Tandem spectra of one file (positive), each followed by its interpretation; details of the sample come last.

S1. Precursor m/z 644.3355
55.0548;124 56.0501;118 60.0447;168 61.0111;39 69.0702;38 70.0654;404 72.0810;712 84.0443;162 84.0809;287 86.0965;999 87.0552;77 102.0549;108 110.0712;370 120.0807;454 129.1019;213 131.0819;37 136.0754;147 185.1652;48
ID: Candidate ion formulas, none certain: C25H50N5O14+ (score 0.13, explains 93%). Small ions: 136.0754 C8H10NO+, 120.0807 C8H10N+, 110.0712 C5H8N3+, 102.0549 C4H8NO2+, 87.0552 C3H7N2O+, 86.0965 C5H12N+, 84.0809 C5H10N+, 84.0443 C4H6NO+, 72.0810 C4H10N+, 70.0654 C4H8N+, 60.0447 C2H6NO+, 56.0501 C3H6N+, 55.0548 C4H7+. Retention 275 s.

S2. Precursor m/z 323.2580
55.0546;24 [C4H7+] 61.0695;23 67.0547;40 [C5H7+] 69.0702;39 [C5H9+] 81.0700;41 [C6H9+] 94.0683;27 95.0856;34 [C7H11+] 107.0855;57 [C8H11+] 109.1016;31 [C8H13+] 111.9230;26 121.1011;65 [C9H13+] 135.1167;34 [C10H15+] 139.1113;26 [C9H15O+] 149.1324;28 [C11H17+] 151.1116;30 [C10H15O+] 305.2472;158 [C20H33O2+] 323.2578;999 [C20H35O3+ (precursor)]
ID: [M+H]+ of C20H34O3; a weak lead is CCCc1oc(CCCCCCCCCCC(=O)O)c(C)c1C or something close to it. Estimated probability 0.55. Retention 479 s.
Possible structures for C20H34O3 [M+H]+ (probability): 0.55 CCCc1oc(CCCCCCCCCCC(=O)O)c(C)c1C; 0.03 CCCCCc1oc(CCCCCCCCC(=O)O)c(C)c1C; 0.42 none of these

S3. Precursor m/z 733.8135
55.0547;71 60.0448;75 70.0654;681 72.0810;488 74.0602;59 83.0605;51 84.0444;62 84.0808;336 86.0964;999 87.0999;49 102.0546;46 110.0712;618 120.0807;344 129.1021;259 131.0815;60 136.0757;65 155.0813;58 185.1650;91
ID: Small ions: 155.0813 C7H11N2O2+, 136.0757 C8H10NO+, 131.0815 C5H11N2O2+, 129.1021 C6H13N2O+, 120.0807 C8H10N+, 110.0712 C5H8N3+, 86.0964 C5H12N+, 84.0808 C5H10N+, 84.0444 C4H6NO+, 83.0605 C4H7N2+, 74.0602 C3H8NO+, 72.0810 C4H10N+, 70.0654 C4H8N+, 60.0448 C2H6NO+, 55.0547 C4H7+. Retention 271 s.

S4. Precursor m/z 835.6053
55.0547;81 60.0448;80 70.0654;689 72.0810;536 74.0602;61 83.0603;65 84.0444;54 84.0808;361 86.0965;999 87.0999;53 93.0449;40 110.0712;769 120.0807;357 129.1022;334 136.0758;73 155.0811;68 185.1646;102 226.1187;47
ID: Small ions: 136.0758 C8H10NO+, 129.1022 C6H13N2O+, 120.0807 C8H10N+, 110.0712 C5H8N3+, 86.0965 C5H12N+, 84.0808 C5H10N+, 84.0444 C4H6NO+, 83.0603 C4H7N2+, 74.0602 C3H8NO+, 72.0810 C4H10N+, 70.0654 C4H8N+, 60.0448 C2H6NO+, 55.0547 C4H7+. Retention 270 s.

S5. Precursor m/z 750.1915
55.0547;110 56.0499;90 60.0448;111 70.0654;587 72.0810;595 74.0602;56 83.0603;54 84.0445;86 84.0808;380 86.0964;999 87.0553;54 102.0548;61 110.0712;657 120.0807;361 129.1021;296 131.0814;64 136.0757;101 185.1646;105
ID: Candidate ion formulas, none certain: C39H32N3O13+ (score 0.08, explains 97%). Small ions: 136.0757 C8H10NO+, 131.0814 C5H11N2O2+, 129.1021 C6H13N2O+, 120.0807 C8H10N+, 110.0712 C5H8N3+, 102.0548 C4H8NO2+, 87.0553 C3H7N2O+, 86.0964 C5H12N+, 84.0808 C5H10N+, 84.0445 C4H6NO+, 83.0603 C4H7N2+, 74.0602 C3H8NO+, 72.0810 C4H10N+, 70.0654 C4H8N+, 60.0448 C2H6NO+, 56.0499 C3H6N+, 55.0547 C4H7+. Retention 274 s.

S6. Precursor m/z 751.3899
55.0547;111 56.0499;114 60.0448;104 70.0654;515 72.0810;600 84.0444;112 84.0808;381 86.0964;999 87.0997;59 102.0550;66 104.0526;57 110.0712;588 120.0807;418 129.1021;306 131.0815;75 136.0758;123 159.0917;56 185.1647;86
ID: Small ions: 159.0917 C10H11N2+, 136.0758 C8H10NO+, 131.0815 C5H11N2O2+, 129.1021 C6H13N2O+, 120.0807 C8H10N+, 110.0712 C5H8N3+, 102.0550 C4H8NO2+, 86.0964 C5H12N+, 84.0808 C5H10N+, 84.0444 C4H6NO+, 72.0810 C4H10N+, 70.0654 C4H8N+, 60.0448 C2H6NO+, 56.0499 C3H6N+, 55.0547 C4H7+. Retention 275 s.

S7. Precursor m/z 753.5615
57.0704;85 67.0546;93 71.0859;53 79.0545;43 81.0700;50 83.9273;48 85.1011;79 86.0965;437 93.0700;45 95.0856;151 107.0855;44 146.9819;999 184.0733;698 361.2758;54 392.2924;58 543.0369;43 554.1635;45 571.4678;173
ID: Ion formula probably C43H79NO7P+. The selected precursor is its M+1 isotope peak. Estimated probability 0.70. Retention 510 s.

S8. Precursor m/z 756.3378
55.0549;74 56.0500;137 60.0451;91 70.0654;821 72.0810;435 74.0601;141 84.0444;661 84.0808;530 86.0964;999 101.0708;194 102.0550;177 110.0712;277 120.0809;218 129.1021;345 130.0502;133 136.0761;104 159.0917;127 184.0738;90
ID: Small ions: 159.0917 C10H11N2+, 136.0761 C8H10NO+, 130.0502 C5H8NO3+, 129.1021 C6H13N2O+, 120.0809 C8H10N+, 110.0712 C5H8N3+, 102.0550 C4H8NO2+, 101.0708 C4H9N2O+, 86.0964 C5H12N+, 84.0808 C5H10N+, 84.0444 C4H6NO+, 74.0601 C3H8NO+, 72.0810 C4H10N+, 70.0654 C4H8N+, 56.0500 C3H6N+. Retention 313 s.

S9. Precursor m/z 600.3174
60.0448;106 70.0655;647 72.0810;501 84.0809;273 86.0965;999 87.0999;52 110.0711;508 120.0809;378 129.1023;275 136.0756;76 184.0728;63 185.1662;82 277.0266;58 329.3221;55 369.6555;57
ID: Candidate ion formulas, none certain: C34H42N5O5+ (score 0.10, explains 86%). Small ions: 136.0756 C8H10NO+, 129.1023 C6H13N2O+, 120.0809 C8H10N+, 110.0711 C5H8N3+, 86.0965 C5H12N+, 84.0809 C5H10N+, 72.0810 C4H10N+, 70.0655 C4H8N+, 60.0448 C2H6NO+. Retention 271 s.

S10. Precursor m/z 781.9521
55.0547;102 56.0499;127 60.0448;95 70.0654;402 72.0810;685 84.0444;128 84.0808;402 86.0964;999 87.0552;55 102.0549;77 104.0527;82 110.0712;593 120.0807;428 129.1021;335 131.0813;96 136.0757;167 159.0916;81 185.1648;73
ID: Small ions: 159.0916 C10H11N2+, 136.0757 C8H10NO+, 131.0813 C5H11N2O2+, 129.1021 C6H13N2O+, 120.0807 C8H10N+, 110.0712 C5H8N3+, 102.0549 C4H8NO2+, 87.0552 C3H7N2O+, 86.0964 C5H12N+, 84.0808 C5H10N+, 84.0444 C4H6NO+, 72.0810 C4H10N+, 70.0654 C4H8N+, 60.0448 C2H6NO+, 56.0499 C3H6N+, 55.0547 C4H7+. Retention 279 s.

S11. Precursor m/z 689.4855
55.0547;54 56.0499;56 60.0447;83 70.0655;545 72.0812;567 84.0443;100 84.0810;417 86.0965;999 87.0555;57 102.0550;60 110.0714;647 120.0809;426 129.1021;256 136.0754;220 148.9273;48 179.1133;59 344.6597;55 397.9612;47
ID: Small ions: 136.0754 C8H10NO+, 129.1021 C6H13N2O+, 120.0809 C8H10N+, 110.0714 C5H8N3+, 102.0550 C4H8NO2+, 87.0555 C3H7N2O+, 86.0965 C5H12N+, 84.0810 C5H10N+, 84.0443 C4H6NO+, 72.0812 C4H10N+, 70.0655 C4H8N+, 60.0447 C2H6NO+, 56.0499 C3H6N+, 55.0547 C4H7+. Retention 291 s.

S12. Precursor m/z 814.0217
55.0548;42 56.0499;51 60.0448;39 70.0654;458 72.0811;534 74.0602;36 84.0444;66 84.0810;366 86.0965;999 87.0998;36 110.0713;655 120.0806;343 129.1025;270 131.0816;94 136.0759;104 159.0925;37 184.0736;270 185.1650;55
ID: Small ions: 136.0759 C8H10NO+, 131.0816 C5H11N2O2+, 129.1025 C6H13N2O+, 120.0806 C8H10N+, 110.0713 C5H8N3+, 86.0965 C5H12N+, 84.0810 C5H10N+, 84.0444 C4H6NO+, 72.0811 C4H10N+, 70.0654 C4H8N+, 56.0499 C3H6N+. Retention 290 s.

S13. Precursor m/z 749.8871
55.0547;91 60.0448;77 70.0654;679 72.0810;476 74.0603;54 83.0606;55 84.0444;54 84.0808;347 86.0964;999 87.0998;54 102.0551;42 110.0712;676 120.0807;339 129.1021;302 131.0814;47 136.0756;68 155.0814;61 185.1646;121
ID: Small ions: 155.0814 C7H11N2O2+, 136.0756 C8H10NO+, 129.1021 C6H13N2O+, 120.0807 C8H10N+, 110.0712 C5H8N3+, 86.0964 C5H12N+, 84.0808 C5H10N+, 84.0444 C4H6NO+, 83.0606 C4H7N2+, 74.0603 C3H8NO+, 72.0810 C4H10N+, 70.0654 C4H8N+, 60.0448 C2H6NO+, 55.0547 C4H7+. Retention 273 s.

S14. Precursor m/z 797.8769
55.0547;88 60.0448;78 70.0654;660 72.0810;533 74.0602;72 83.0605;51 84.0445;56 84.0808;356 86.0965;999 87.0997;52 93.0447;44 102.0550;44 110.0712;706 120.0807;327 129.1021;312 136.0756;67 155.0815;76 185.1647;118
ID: Small ions: 155.0815 C7H11N2O2+, 136.0756 C8H10NO+, 129.1021 C6H13N2O+, 120.0807 C8H10N+, 110.0712 C5H8N3+, 86.0965 C5H12N+, 84.0808 C5H10N+, 84.0445 C4H6NO+, 83.0605 C4H7N2+, 74.0602 C3H8NO+, 72.0810 C4H10N+, 70.0654 C4H8N+, 60.0448 C2H6NO+, 55.0547 C4H7+. Retention 268 s.

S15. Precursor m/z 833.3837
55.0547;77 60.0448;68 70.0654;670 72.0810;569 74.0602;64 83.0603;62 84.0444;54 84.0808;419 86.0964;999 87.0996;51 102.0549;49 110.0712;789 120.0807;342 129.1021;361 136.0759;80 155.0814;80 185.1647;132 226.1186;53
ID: Small ions: 155.0814 C7H11N2O2+, 136.0759 C8H10NO+, 129.1021 C6H13N2O+, 120.0807 C8H10N+, 110.0712 C5H8N3+, 86.0964 C5H12N+, 84.0808 C5H10N+, 84.0444 C4H6NO+, 83.0603 C4H7N2+, 74.0602 C3H8NO+, 72.0810 C4H10N+, 70.0654 C4H8N+, 60.0448 C2H6NO+, 55.0547 C4H7+. Retention 268 s.
